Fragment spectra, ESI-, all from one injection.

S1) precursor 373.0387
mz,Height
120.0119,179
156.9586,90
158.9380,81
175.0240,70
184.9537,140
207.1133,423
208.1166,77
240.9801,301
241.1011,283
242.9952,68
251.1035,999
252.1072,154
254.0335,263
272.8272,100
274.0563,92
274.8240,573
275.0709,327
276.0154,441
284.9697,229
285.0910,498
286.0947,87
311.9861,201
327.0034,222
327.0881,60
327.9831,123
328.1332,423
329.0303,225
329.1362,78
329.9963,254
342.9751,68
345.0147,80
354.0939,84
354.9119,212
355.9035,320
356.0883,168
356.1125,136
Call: Likely inorganic or metal-containing ion. This scan alone may not settle the call. Energy setting: 35.

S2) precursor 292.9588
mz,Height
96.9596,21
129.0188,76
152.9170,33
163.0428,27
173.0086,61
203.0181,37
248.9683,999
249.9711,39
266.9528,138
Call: Likely inorganic or metal-containing ion. Energy setting: 35.

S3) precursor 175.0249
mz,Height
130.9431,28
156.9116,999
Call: Likely inorganic or metal-containing ion. Energy setting: 35.
